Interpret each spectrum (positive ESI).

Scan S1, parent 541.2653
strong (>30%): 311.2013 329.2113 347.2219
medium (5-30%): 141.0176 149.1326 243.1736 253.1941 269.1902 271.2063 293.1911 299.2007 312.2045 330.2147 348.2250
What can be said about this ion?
Tentatively CC12CCC(OC3OC(C(=O)O)C(O)C(O)C3O)CC1CCC1C2C(=O)CC2(C)C1CCC2(O)C(=O)CO or a related isomer (C27H40O11, [M+H]+). Likely class: Steroids and steroid derivatives. RT 244 s.
Ranked candidates for C27H40O11 [M+H]+: CC12CCC(OC3OC(C(=O)O)C(O)C(O)C3O)CC1CCC1C2C(=O)CC2(C)C1CCC2(O)C(=O)CO 33%; CC12CCC(O)CC1CCC1C2C(=O)CC2(C)C1CCC2(O)C(=O)COC1OC(C(=O)O)C(O)C(O)C1O 23%; other 44%

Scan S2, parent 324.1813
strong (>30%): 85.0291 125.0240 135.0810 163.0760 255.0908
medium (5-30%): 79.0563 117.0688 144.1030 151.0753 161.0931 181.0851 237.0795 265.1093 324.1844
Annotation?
Tentative composition C17H26NO5+. This scan alone may not settle the call. RT 237 s.

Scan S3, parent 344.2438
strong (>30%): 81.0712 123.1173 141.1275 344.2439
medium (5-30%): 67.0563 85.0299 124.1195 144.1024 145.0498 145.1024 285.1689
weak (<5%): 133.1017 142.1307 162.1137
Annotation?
Ion C18H34NO5+, likely [M+H]+ of C18H33NO5; structure open. RT 256 s.

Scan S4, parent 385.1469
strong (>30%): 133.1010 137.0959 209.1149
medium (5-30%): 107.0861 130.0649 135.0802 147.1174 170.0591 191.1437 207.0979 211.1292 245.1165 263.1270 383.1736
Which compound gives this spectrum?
Precursor loses C6H8O6 to 209.1149. Tentative composition C16H26NaO9+. RT 205 s.

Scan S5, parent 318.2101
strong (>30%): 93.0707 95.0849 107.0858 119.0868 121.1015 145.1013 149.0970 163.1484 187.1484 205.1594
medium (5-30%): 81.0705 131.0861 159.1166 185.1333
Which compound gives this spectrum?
Tentative composition C16H32NO3S+. RT 248 s.

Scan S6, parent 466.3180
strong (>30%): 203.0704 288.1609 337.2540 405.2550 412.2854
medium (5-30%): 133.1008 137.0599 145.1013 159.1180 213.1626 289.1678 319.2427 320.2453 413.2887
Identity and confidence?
Precursor loses 3 H2O to 412.2854. Tentative composition C26H44NO6+. RT 251 s.

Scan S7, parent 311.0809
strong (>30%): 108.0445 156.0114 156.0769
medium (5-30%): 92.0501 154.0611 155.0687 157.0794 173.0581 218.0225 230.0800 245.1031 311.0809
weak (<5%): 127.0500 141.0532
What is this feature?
Likely Sulfadimethoxine, COc1cc(NS(=O)(=O)c2ccc(N)cc2)nc(OC)n1 (C12H14N4O4S, [M+H]+). Likely class: Benzene and substituted derivatives. RT 230 s.
Ranked candidates for C12H14N4O4S [M+H]+: Sulfadimethoxine, COc1cc(NS(=O)(=O)c2ccc(N)cc2)nc(OC)n1 79%; sulphamoprine, COc1cc(OC)nc(NS(=O)(=O)c2ccc(N)cc2)n1 9%; Sulfadoxine, COc1ncnc(NS(=O)(=O)c2ccc(N)cc2)c1OC 5%; other 7%

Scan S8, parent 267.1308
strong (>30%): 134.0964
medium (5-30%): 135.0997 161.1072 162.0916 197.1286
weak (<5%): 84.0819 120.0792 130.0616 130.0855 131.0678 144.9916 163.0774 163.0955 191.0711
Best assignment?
Formula: undetermined. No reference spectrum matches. RT 196 s.

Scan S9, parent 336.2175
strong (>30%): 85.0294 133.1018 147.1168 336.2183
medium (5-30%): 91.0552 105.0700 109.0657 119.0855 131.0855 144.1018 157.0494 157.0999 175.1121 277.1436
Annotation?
Precursor loses C3H9N to 277.1436. Tentatively the lipid CAR 12:4 (C19H29NO4, [M+H]+). RT 258 s.

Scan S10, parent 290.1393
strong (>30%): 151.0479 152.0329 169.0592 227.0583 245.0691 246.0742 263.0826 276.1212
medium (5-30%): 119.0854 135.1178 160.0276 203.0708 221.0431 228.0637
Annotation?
Fragments with one fitting formula: 119.0854 C9H11+. Formula: undetermined. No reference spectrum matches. RT 209 s.

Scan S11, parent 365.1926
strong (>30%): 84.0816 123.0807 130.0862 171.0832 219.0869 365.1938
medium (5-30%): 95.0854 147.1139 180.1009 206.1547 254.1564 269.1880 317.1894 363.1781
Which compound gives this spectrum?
Precursor loses CH4S to 317.1894. Tentative composition C16H33N2O3S2+. RT 227 s.
Ranked candidates for C16H32N2O3S2 [M+H]+: CSCCC(CCCCC(=O)NCCCCC(N)C(=O)O)SC (in silico) 12%; other 88%

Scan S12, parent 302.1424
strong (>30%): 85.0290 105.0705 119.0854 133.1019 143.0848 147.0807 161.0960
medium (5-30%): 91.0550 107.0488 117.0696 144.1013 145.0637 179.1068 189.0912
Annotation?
Tentative composition C14H24NO4S+. RT 199 s.

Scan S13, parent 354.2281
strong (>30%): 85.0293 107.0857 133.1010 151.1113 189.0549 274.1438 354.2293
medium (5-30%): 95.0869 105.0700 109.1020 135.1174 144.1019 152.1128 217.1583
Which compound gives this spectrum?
Tentative composition C19H32NO5+. RT 253 s.
Ranked candidates: CCC=CCC1C(=O)CCC1CC(=O)OC(CC(=O)[O-])C[N+](C)(C)C as [M+H]+ (in silico) 12%; C=C(C)C(=O)OC12CC3CC(CC(OC(=O)OC(C)(C)C)(C3)C1)C2 as [M+NH4]+ 9%; other 79%

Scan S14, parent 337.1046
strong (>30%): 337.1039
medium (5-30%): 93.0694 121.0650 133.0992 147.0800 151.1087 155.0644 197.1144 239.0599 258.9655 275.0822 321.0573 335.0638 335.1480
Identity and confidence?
Tentative composition C18H18NaO5+. This scan alone may not settle the call. RT 228 s.

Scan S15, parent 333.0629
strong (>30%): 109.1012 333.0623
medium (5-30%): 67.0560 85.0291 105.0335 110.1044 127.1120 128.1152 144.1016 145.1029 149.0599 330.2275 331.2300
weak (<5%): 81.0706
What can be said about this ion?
Likely Sulfadimethoxine, COc1cc(NS(=O)(=O)c2ccc(N)cc2)nc(OC)n1 (C12H14N4O4S, [M+Na]+). Likely class: Benzene and substituted derivatives. This ion alone may not settle the call. RT 230 s.

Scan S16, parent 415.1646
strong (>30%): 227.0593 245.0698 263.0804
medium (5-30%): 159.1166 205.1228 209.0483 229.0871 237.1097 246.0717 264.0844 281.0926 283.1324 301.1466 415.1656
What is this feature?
Fragments with one fitting formula: 159.1166 C12H15+. Ranked ion formulas (unconfirmed): C17H27N4O6S+ (100% of fragment height). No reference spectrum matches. RT 211 s.

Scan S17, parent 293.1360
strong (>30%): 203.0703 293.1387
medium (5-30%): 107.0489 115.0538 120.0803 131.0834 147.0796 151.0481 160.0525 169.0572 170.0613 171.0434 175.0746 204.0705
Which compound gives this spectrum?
Precursor loses C6H10O5 to 131.0834. Fragments with one fitting formula: 120.0803 C8H10N+, 115.0538 C9H7+. Commonly read as 120.0803 (phenylalanine immonium), though other structures fit. Formula: undetermined. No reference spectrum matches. RT 206 s.

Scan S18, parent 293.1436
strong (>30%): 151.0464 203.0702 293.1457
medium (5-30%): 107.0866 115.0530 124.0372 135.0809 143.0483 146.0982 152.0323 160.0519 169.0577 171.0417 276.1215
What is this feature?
Fragments with one fitting formula: 135.0809 C9H11O+. Formula: undetermined. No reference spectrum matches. RT 208 s.

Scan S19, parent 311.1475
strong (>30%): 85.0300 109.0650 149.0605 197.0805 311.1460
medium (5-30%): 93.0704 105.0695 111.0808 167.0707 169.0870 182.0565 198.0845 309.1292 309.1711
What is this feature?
Fragments with one fitting formula: 111.0808 C7H11O+, 109.0650 C7H9O+, 105.0695 C8H9+, 93.0704 C7H9+. Formula: undetermined. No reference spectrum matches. RT 214 s.

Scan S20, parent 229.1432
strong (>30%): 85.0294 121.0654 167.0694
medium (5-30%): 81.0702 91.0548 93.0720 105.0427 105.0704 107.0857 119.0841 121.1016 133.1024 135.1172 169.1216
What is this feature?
Precursor loses C2H4O2 to 169.1216. Ion C12H21O4+, likely [M+H]+ of C12H20O4; structure open. RT 219 s.

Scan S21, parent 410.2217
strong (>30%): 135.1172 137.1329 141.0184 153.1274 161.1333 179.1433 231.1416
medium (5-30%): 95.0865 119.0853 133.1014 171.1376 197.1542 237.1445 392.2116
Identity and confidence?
Precursor loses H2O to 392.2116. Tentative composition C18H36NO7S+. This scan alone may not settle the call. RT 253 s.

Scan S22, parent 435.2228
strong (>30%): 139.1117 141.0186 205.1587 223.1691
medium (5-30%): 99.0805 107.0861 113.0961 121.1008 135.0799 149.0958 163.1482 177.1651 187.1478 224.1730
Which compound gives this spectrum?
Tentative composition C20H35O10+. RT 243 s.

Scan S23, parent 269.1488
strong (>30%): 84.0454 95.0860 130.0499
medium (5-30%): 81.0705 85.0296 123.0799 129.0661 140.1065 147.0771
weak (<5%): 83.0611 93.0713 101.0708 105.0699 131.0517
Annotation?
Ion C13H21N2O4+, likely [M+H]+ of C13H20N2O4; structure open. Likely class: Carboxylic acids and derivatives. RT 189 s.

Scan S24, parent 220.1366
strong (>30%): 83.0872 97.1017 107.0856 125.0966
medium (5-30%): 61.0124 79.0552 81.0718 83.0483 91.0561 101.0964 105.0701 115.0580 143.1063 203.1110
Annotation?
Precursor loses NH3 to 203.1110. Tentative composition C10H22NO2S+. This spectrum alone may not be enough to confirm it. RT 212 s.

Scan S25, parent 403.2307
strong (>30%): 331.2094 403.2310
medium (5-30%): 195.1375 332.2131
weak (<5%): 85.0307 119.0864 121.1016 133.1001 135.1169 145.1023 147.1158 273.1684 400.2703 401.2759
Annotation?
Tentative composition C18H36NaO8+. RT 255 s.
Ranked candidates for C18H36O8 [M+Na]+: CCC(C)COCCOCCOCCOCCOCCOCCC(=O)O 26%; CCCCCOCCOCCOCCOCCOCCOCCC(=O)O 7%; CC(O)COC(C)COC(C)COC(C)COC(C)COCCC(=O)O 5%; CC(O)COC(C)COC(C)COC(C)COC(C)COC(C)C(=O)O (in silico) 5%; other 57%

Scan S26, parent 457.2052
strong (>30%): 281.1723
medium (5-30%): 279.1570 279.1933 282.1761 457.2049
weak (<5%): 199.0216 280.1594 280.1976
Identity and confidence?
Precursor loses C6H8O6 to 281.1723. Ion C20H34NaO10+, likely [M+Na]+ of C20H34O10; structure open. This ion alone may not settle the call. RT 241 s.

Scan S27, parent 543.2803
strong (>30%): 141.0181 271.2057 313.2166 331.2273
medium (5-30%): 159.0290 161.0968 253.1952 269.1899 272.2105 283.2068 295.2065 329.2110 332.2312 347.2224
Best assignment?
Tentatively Cortolone-3-glucuronide, CC12CC(OC3OC(C(=O)O)C(O)C(O)C3O)CCC1CCC1C2C(=O)CC2(C)C1CCC2(O)C(O)CO or a related isomer (C27H42O11, [M+H]+). Likely class: Steroids and steroid derivatives. RT 238 s.
Ranked candidates for C27H42O11 [M+H]+: CC12CCC(OC3OC(C(=O)O)C(O)C(O)C3O)CC1CCC1C2C(=O)CC2(C)C1CCC2(O)C(O)CO 23%; Cortolone-3-glucuronide, CC12CC(OC3OC(C(=O)O)C(O)C(O)C3O)CCC1CCC1C2C(=O)CC2(C)C1CCC2(O)C(O)CO 13%; CC12CCC(O)CC1CCC1C2C(O)CC2(C)C1CCC2(O)C(=O)COC1OC(C(=O)O)C(O)C(O)C1O 5%; other 59%

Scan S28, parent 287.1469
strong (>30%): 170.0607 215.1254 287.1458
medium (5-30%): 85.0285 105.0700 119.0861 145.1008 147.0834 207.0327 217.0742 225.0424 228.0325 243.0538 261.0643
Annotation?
Composition C12H24NaO6+; not identified further. This scan alone may not settle the call. RT 201 s.

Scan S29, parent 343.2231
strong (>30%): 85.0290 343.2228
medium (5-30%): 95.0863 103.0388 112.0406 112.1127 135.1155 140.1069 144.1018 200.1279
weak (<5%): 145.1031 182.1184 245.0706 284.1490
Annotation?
Ion C17H31N2O5+, likely [M+H]+ of C17H30N2O5; structure open. RT 213 s.

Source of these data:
Organism: Homo sapiens
Instrument: impact
Method: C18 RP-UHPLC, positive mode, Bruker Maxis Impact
Material: Urine
Clinical group: type 1 diabetes
Study: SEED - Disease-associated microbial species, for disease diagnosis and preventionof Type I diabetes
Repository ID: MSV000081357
